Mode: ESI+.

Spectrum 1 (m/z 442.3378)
- abundant (>20%): 175.1330 [C9H19O3+] 117.0911 [C6H13O2+] 99.0442 [C5H7O2+]
- less abundant (5-20%): 425.3109 [C21H45O8+ (loss of NH3)] 233.1749 [C12H25O4+] 133.0860 [C6H13O3+] 115.0755 [C6H11O2+] 99.0805 [C6H11O+] 89.0598 [C4H9O2+]
- low abundance (<5%): 407.2080 407.1693 393.1524 389.1999 347.1489 291.2171 251.1852 177.1124 157.1225 101.0962 [C6H13O+] 97.0649 87.0442 81.0701
Interpretation: [M+NH4]+ of C21H44O8; a weak lead is PPG (7), CC(O)COC(C)COC(C)COC(C)COC(C)COC(C)COC(C)CO or something close to it. RT = 7.2 min.
Structure candidates for C21H44O8 [M+NH4]+, most likely first: PPG (7), CC(O)COC(C)COC(C)COC(C)COC(C)COC(C)COC(C)CO, p=0.08; OCCCOCCCOCCCOCCCOCCCOCCCOCCCO, p=0.03; other, p=0.89

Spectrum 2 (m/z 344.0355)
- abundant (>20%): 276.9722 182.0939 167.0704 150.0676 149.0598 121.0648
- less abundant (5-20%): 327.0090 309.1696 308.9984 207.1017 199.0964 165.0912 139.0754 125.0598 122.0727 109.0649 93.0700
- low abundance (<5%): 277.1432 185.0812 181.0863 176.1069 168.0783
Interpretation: Neutral losses: NH3 to 327.0090. Small ions: 125.0598 C7H9O2+, 121.0648 C8H9O+, 109.0649 C7H9O+, 93.0700 C7H9+. Tentative formulas, best first: C14H15ClNO5S+ (94% of fragment height). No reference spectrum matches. RT = 7.7 min

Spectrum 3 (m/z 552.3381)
- abundant (>20%): 165.0912 [C10H13O2+ from *CCOCCOc1ccccc1] 133.0860 [C6H13O3+ from *CCOCCOCCO] 121.0649 [C8H9O+ from *CCOc1ccccc1] 89.0598 [C4H9O2+ from *CCOCCO]
- less abundant (5-20%): 535.3121 [C26H47O11+ (loss of NH3)] 209.1173 [C12H17O3+ from *CCOCCOCCOc1ccccc1] 177.1123 [C8H17O4+ from *CCOCCOCCOCCO] 147.0805 [C10H11O+] 95.0492 [C6H7O+ from *Oc1ccccc1] 93.0700 [C7H9+] 91.0543 [C7H7+] 87.0442 [C4H7O2+]
- low abundance (<5%): 191.1068 149.0963 139.0755 135.0805 131.0704 119.0493 103.0543
Interpretation: [M+NH4]+ of C26H46O11, probably OCCOCCOCCOCCOCCOCCOCCOCCOCCOCCOc1ccccc1. Class: Phenol ethers. RT = 7.2 min.
Structure candidates for C26H46O11 [M+NH4]+, most likely first: OCCOCCOCCOCCOCCOCCOCCOCCOCCOCCOc1ccccc1, p=0.74; other, p=0.26

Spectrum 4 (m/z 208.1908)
- abundant (>20%): 191.1643 [C10H23O3+ (loss of NH3)] 117.0547 115.1119 [C7H15O+ (loss of C3H11NO2)]
- less abundant (5-20%): 191.1282 173.1538 [C10H21O2+ (loss of H2O + NH3)] 135.0653 117.0911 103.0391 97.1013 [C7H13+]
- low abundance (<5%): 135.0442 131.1068 84.9598
Interpretation: C10H26NO3+; most likely C10H22O3 as [M+NH4]+. No structure assigned. Class: Organooxygen compounds. RT = 7.0 min.
Structure candidates for C10H22O3 [M+NH4]+, most likely first: 1-(1-butoxypropan-2-yloxy)propan-2-ol, CCCCOCC(C)OCC(C)O, p=0.17; other, p=0.83

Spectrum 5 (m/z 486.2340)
- abundant (>20%): 133.0861 [C6H13O3+] 99.0442 [C5H7O2+] 89.0598 [C4H9O2+]
- less abundant (5-20%): 451.1989 437.1850 433.1812 419.1715 [C22H27O8+ (loss of CH9NO2)] 391.1781 373.1651 [C21H25O6+] 359.1488 [C20H23O6+] 331.1546 313.1436 177.1123 [C8H17O4+] 167.1070 [C10H15O2+] 135.0805 [C9H11O+] 123.0805 [C8H11O+] 109.0649 [C7H9O+] 107.0857 [C8H11+] 99.0805 [C6H11O+] 95.0493 [C6H7O+] 87.0443 [C4H7O2+] 81.0702 [C6H9+]
Interpretation: C23H36NO10+; most likely C23H32O10 as [M+NH4]+. No structure assigned. RT = 7.3 min

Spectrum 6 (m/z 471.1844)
- abundant (>20%): 471.1841 [C20H32NaO11+ precursor] 299.1105 [C12H20NaO7+] 281.0998 [C12H18NaO6+] 195.0630 [C8H12NaO4+]
- less abundant (5-20%): 385.1472 [C16H26NaO9+ (loss of C4H6O2)] 367.1367 [C16H24NaO8+] 213.0735 [C8H14NaO5+]
- low abundance (<5%): 133.1011 127.0369 123.0808 109.0650 107.0856 95.0857 95.0493 81.0701
Interpretation: [M+Na]+ of C20H32O11, probably CC(O)CC(=O)OC(C)CC(=O)OC(C)CC(=O)OC(C)CC(=O)OC(C)CC(=O)O. Class: Carboxylic acids and derivatives. RT = 7.3 min.
Structure candidates for C20H32O11 [M+Na]+, most likely first: CC(O)CC(=O)OC(C)CC(=O)OC(C)CC(=O)OC(C)CC(=O)OC(C)CC(=O)O, p=0.77; other, p=0.23

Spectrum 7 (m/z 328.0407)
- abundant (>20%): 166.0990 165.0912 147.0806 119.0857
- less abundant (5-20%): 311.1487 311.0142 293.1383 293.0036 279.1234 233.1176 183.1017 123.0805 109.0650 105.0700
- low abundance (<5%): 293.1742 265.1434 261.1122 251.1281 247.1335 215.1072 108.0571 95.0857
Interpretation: Neutral losses: H2O + NH3 to 293.0036. Small ions: 123.0805 C8H11O+, 119.0857 C9H11+, 109.0650 C7H9O+, 105.0700 C8H9+. Tentative formulas, best first: C14H15ClNO4S+ (75% of fragment height). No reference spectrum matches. RT = 7.0 min

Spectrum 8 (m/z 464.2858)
- abundant (>20%): 165.0911 [C10H13O2+] 133.0860 [C6H13O3+] 121.0648 [C8H9O+] 89.0598 [C4H9O2+]
- less abundant (5-20%): 447.2589 [C22H39O9+ (loss of NH3)] 209.1173 [C12H17O3+] 177.1122 [C8H17O4+] 147.0805 [C10H11O+] 93.0700 [C7H9+] 87.0442 [C4H7O2+]
- low abundance (<5%): 149.0963 119.0857 119.0492 103.0542 95.0492 [C6H7O+] 91.0542 [C7H7+]
Interpretation: Tentatively OCCOCCOCCOCCOCCOCCOCCOCCOc1ccccc1 (C22H38O9, [M+NH4]+). Class: Phenol ethers. RT = 7.0 min.
Structure candidates for C22H38O9 [M+NH4]+, most likely first: OCCOCCOCCOCCOCCOCCOCCOCCOc1ccccc1, p=0.68; other, p=0.32

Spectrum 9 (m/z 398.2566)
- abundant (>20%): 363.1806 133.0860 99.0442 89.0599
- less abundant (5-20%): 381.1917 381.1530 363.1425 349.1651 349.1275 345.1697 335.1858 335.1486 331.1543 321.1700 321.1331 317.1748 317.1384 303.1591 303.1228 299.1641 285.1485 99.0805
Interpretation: Small ions: 133.0860 C6H13O3+, 99.0805 C6H11O+, 99.0442 C5H7O2+, 89.0599 C4H9O2+. Often a marker: 133.0860 (polyethylene glycol unit), 89.0599 (polyethylene glycol unit); isomers are possible. No confident formula. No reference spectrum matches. RT = 7.1 min

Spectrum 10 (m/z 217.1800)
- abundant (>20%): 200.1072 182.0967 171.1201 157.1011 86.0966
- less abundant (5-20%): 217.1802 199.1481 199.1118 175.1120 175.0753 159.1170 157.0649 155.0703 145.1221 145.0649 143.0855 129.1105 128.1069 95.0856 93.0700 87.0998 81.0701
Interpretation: Small ions: 145.1221 C8H17O2+. No confident formula. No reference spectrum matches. RT = 7.2 min

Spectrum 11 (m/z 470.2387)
- abundant (>20%): 435.2088 435.1610 421.1877 421.1473 417.1887 403.1797 389.1999 385.1655 [C22H25O6+ (loss of CH11NO3)] 375.1815 [C21H27O6+ (loss of C2H9NO3)] 375.1428 [C20H23O7+ (loss of C3H13NO2)] 371.1868 [C22H27O5+ (loss of CH9NO4)] 361.1644 [C20H25O6+] 357.1706 [C21H25O5+] 343.1546 [C20H23O5+] 329.1383 269.1173 161.0964 [C11H13O+] 119.0856 [C9H11+] 109.0649 [C7H9O+] 107.0855 [C8H11+] 95.0856 [C7H11+] 95.0493 [C6H7O+]
Interpretation: C23H36NO9+; most likely C23H32O9 as [M+NH4]+. No structure assigned. RT = 7.3 min

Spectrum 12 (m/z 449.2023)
- abundant (>20%): 191.0917 [C8H15O5+] 173.0813 [C8H13O4+] 155.0705 [C8H11O3+] 87.0442 [C4H7O2+]
- less abundant (5-20%): 277.1288 [C12H21O7+] 259.1177 [C12H19O6+] 161.0965 [C11H13O+] 135.0807 [C9H11O+] 123.0807 [C8H11O+] 119.0858 [C9H11+] 109.0648 [C7H9O+] 105.0548 [C4H9O3+] 99.0442 [C5H7O2+] 95.0856 [C7H11+] 93.0700 [C7H9+]
- low abundance (<5%): 431.2074 171.1168 [C13H15+] 121.1012 [C9H13+] 107.0857 [C8H11+] 95.0494 [C6H7O+] 83.0495 [C5H7O+] 81.0702 [C6H9+]
Interpretation: [M+H]+ of C20H32O11; a weak lead is CC(O)CC(=O)OC(C)CC(=O)OC(C)CC(=O)OC(C)CC(=O)OC(C)CC(=O)O or something close to it. Class: Carboxylic acids and derivatives. RT = 7.3 min.
Structure candidates for C20H32O11 [M+H]+, most likely first: CC(O)CC(=O)OC(C)CC(=O)OC(C)CC(=O)OC(C)CC(=O)OC(C)CC(=O)O, p=0.31; other, p=0.69

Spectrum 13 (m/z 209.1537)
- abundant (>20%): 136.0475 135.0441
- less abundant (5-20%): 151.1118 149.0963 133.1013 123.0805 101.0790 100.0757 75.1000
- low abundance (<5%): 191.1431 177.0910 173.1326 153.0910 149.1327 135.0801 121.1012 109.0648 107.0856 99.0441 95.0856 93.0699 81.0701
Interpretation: C13H21O2+; most likely C13H20O2 as [M+H]+. No structure assigned. RT = 7.4 min

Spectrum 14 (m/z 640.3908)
- abundant (>20%): 165.0912 [C10H13O2+ from *CCOCCOc1ccccc1] 133.0860 [C6H13O3+ from *CCOCCOCCO] 121.0649 [C8H9O+ from *CCOc1ccccc1] 89.0599 [C4H9O2+ from *CCOCCO]
- less abundant (5-20%): 209.1173 [C12H17O3+ from *CCOCCOCCOc1ccccc1] 177.1123 [C8H17O4+ from *CCOCCOCCOCCO] 147.0806 [C10H11O+] 95.0492 [C6H7O+ from *Oc1ccccc1] 93.0700 [C7H9+] 91.0543 [C7H7+] 87.0442 [C4H7O2+]
- low abundance (<5%): 640.3975 [C30H58NO13+ precursor] 623.3657 191.1068 175.0966 149.0963 139.0754 135.0804 131.0704 [C6H11O3+] 119.0858 119.0493 103.0543
Interpretation: [M+NH4]+ of C30H54O13, probably OCCOCCOCCOCCOCCOCCOCCOCCOCCOCCOCCOCCOc1ccccc1. Class: Phenol ethers. RT = 7.3 min.
Structure candidates for C30H54O13 [M+NH4]+, most likely first: OCCOCCOCCOCCOCCOCCOCCOCCOCCOCCOCCOCCOc1ccccc1, p=0.75; other, p=0.25

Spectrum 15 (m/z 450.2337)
- abundant (>20%): 433.2083 [C20H33O10+ (loss of NH3)] 173.0813 [C8H13O4+] 155.0705 [C8H11O3+]
- less abundant (5-20%): 415.2223 415.1753 397.2031 389.1820 [C18H29O9+ (loss of C2H7NO)] 387.1783 369.2093 217.1068 [C10H17O5+] 111.0442 [C6H7O2+] 95.0494 [C6H7O+] 83.0493 [C5H7O+]
- low abundance (<5%): 369.1690 355.1544 129.0552 [C6H9O3+] 127.0759 [C7H11O2+] 119.0855 [C9H11+] 113.0599 109.0650 [C7H9O+] 107.0855 [C8H11+] 93.0700 [C7H9+]
Interpretation: [M+NH4]+ of C20H32O10; a weak lead is 1,4,7,14,17,20-hexaoxacyclohexacosane-8,13,21,26-tetrone, O=C1CCCCC(=O)OCCOCCOC(=O)CCCCC(=O)OCCOCCO1 or something close to it. Class: Carboxylic acids and derivatives. RT = 7.6 min.
Structure candidates for C20H32O10 [M+NH4]+, most likely first: 1,4,7,14,17,20-hexaoxacyclohexacosane-8,13,21,26-tetrone, O=C1CCCCC(=O)OCCOCCOC(=O)CCCCC(=O)OCCOCCO1, p=0.33; other, p=0.67

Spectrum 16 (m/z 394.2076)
- abundant (>20%): 377.1986 360.1891 317.1751 299.1643 229.1230 [C15H17O2+] 215.1072 [C14H15O2+] 206.1108 173.0809 [C8H13O4+] 156.0739 155.0704 [C8H11O3+] 135.0806 [C9H11O+] 133.1014 [C10H13+] 123.0806 [C8H11O+] 119.0854 [C9H11+] 119.0704 [C5H11O3+] 109.0650 [C7H9O+] 107.0855 [C8H11+] 105.0699 [C8H9+] 101.0598 [C5H9O2+] 95.0857 [C7H11+] 95.0492 [C6H7O+] 87.0442 [C4H7O2+]
Interpretation: Tentative composition C17H32NO9+. RT = 7.7 min

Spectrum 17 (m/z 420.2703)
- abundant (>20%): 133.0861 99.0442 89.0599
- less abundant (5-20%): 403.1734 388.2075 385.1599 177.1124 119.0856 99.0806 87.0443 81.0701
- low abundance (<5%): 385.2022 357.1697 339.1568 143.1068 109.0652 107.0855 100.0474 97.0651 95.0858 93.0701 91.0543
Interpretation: Small ions: 133.0861 C6H13O3+, 119.0856 C9H11+, 99.0806 C6H11O+, 99.0442 C5H7O2+, 89.0599 C4H9O2+, 87.0443 C4H7O2+, 81.0701 C6H9+. Often a marker: 133.0861 (polyethylene glycol unit), 89.0599 (polyethylene glycol unit); isomers are possible. Tentative formulas, best first: C19H38N3O7+ (75% of fragment height). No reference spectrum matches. RT = 7.2 min

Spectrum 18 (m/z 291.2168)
- abundant (>20%): 273.1849 157.1225 [C9H17O2+] 115.0754 [C6H11O2+] 99.0805 [C6H11O+] 97.0649 [C6H9O+] 81.0701 [C6H9+]
- less abundant (5-20%): 291.2170 [C15H31O5+ precursor] 273.1490 255.1750 245.1541 231.1375 210.0842 171.1166 157.1014 [C12H13+] 145.1013 [C11H13+] 119.0857 [C9H11+] 117.0911 [C6H13O2+] 107.0856 [C8H11+] 105.0700 [C8H9+] 101.0962 [C6H13O+] 101.0598 [C5H9O2+] 79.0544 [C6H7+]
Interpretation: C15H31O5+; most likely C15H30O5 as [M+H]+. No structure assigned. RT = 7.5 min

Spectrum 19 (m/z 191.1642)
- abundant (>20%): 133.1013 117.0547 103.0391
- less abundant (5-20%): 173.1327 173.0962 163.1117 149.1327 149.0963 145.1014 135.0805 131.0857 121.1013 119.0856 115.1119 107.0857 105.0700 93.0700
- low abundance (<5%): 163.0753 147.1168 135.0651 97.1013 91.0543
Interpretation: Tentative composition C10H23O3+. This scan alone may not settle the call. Some main peaks are unassigned, so the spectrum may be mixed. RT = 7.2 min

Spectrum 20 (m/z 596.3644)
- abundant (>20%): 165.0911 [C10H13O2+] 133.0860 [C6H13O3+] 121.0649 [C8H9O+] 89.0598 [C4H9O2+]
- less abundant (5-20%): 209.1173 [C12H17O3+] 177.1122 [C8H17O4+] 147.0805 [C10H11O+] 95.0492 [C6H7O+] 93.0700 [C7H9+] 91.0542 [C7H7+] 87.0442 [C4H7O2+]
- low abundance (<5%): 579.3393 [C28H51O12+ (loss of NH3)] 191.1068 175.0965 149.0962 139.0755 135.0805 131.0704 [C6H11O3+] 119.0856 119.0492 103.0543
Interpretation: Tentatively OCCOCCOCCOCCOCCOCCOCCOCCOCCOCCOCCOc1ccccc1 (C28H50O12, [M+NH4]+). RT = 7.2 min.
Structure candidates for C28H50O12 [M+NH4]+, most likely first: OCCOCCOCCOCCOCCOCCOCCOCCOCCOCCOCCOc1ccccc1, p=0.69; other, p=0.31

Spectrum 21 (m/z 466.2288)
- abundant (>20%): 259.1179 [C12H19O6+] 191.0915 [C8H15O5+] 173.0810 [C8H13O4+] 155.0704 [C8H11O3+] 87.0442 [C4H7O2+]
- less abundant (5-20%): 363.1650 [C16H27O9+] 345.1550 [C16H25O8+] 277.1285 [C12H21O7+] 241.1071 [C12H17O5+] 105.0547 [C4H9O3+]
Interpretation: [M+NH4]+ of C20H32O11, probably CC(O)CC(=O)OC(C)CC(=O)OC(C)CC(=O)OC(C)CC(=O)OC(C)CC(=O)O. Class: Carboxylic acids and derivatives. RT = 7.3 min.
Structure candidates for C20H32O11 [M+NH4]+, most likely first: CC(O)CC(=O)OC(C)CC(=O)OC(C)CC(=O)OC(C)CC(=O)OC(C)CC(=O)O, p=0.74; other, p=0.26

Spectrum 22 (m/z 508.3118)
- abundant (>20%): 165.0911 [C10H13O2+ from *CCOCCOc1ccccc1] 133.0860 [C6H13O3+ from *CCOCCOCCO] 121.0648 [C8H9O+ from *CCOc1ccccc1] 89.0598 [C4H9O2+ from *CCOCCO]
- less abundant (5-20%): 491.2858 [C24H43O10+ (loss of NH3)] 209.1173 [C12H17O3+ from *CCOCCOCCOc1ccccc1] 177.1122 [C8H17O4+ from *CCOCCOCCOCCO] 147.0805 [C10H11O+] 95.0492 [C6H7O+ from *Oc1ccccc1] 93.0699 [C7H9+] 87.0442 [C4H7O2+]
- low abundance (<5%): 221.1386 149.0963 131.0703 119.0492 103.0542 91.0543 [C7H7+]
Interpretation: [M+NH4]+ of C24H42O10, probably OCCOCCOCCOCCOCCOCCOCCOCCOCCOc1ccccc1. Class: Phenol ethers. RT = 7.1 min.
Structure candidates for C24H42O10 [M+NH4]+, most likely first: OCCOCCOCCOCCOCCOCCOCCOCCOCCOc1ccccc1, p=0.76; other, p=0.24

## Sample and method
Source given for the study: environmental samples
Acquired on: Q Exactive
Preparation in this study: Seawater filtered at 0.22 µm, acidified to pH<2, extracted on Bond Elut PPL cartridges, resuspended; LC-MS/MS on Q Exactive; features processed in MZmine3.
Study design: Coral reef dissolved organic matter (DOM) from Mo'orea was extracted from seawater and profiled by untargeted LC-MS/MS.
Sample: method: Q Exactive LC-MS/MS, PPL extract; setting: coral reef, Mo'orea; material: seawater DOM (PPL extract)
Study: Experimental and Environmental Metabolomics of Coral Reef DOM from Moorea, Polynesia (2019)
